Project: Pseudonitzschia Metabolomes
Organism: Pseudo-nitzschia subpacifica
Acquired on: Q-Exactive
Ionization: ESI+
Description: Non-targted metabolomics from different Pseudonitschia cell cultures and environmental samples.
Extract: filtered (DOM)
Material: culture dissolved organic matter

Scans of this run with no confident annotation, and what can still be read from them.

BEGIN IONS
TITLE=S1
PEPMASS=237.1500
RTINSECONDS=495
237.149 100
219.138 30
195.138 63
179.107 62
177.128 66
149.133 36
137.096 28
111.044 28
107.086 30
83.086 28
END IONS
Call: Neutral losses: H2O to 219.138. Small ions: 149.133 C11H17+, 137.096 C9H13O+, 111.044 C6H7O2+, 107.086 C8H11+, 83.086 C6H11+. No confident formula. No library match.

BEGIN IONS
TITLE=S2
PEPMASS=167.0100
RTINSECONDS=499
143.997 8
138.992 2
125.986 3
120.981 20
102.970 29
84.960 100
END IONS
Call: Likely calcium adduct ion: CaC3H8N2O2Na+.

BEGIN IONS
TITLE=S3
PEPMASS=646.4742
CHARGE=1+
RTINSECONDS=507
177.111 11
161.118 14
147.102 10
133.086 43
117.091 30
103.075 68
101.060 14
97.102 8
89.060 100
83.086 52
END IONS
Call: Tentatively CCCCCCCCCOCCOCCOCCOCCOCCOCCOCCOCCOCCOCCOCCO or a related isomer (C31H64O12, [M+NH4]+).
Peaks: 83.086 C6H11+; 89.060 C4H9O2+; 97.102 C7H13+; 101.060 C5H9O2+; 103.075 C5H11O2+; 117.091 C6H13O2+; 133.086 C6H13O3+; 147.102 C7H15O3+; 161.118 C8H17O3+; 177.111 C8H17O4+

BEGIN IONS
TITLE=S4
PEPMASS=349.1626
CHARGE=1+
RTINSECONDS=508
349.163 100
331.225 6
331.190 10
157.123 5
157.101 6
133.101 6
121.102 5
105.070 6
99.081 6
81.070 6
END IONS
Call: Best ion formula, uncertain: C17H26NaO6+. Another ion of the same compound would help confirm this.
Peaks: 81.070 C6H9+; 99.081 C6H11O+; 105.070 C8H9+; 121.102 C9H13+; 133.101 C10H13+; 157.101 C12H13+ (C5H13NaO6 lost); 157.123 C9H17O2+ (C8H9NaO4 lost); 349.163 precursor

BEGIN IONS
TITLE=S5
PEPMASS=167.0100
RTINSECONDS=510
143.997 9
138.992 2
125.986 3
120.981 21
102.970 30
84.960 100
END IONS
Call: Likely calcium adduct ion: CaC3H8N2O2Na+.

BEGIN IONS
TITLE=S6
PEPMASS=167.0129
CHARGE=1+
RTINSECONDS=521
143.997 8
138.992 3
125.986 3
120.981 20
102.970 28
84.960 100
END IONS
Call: Likely inorganic or metal-containing ion.

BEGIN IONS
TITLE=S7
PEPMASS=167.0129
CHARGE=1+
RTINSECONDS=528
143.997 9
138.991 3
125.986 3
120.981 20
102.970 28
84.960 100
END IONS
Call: Likely inorganic or metal-containing ion.

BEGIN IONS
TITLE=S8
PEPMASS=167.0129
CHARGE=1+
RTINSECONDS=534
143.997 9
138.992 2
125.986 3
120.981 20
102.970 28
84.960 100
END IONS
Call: Likely inorganic or metal-containing ion.
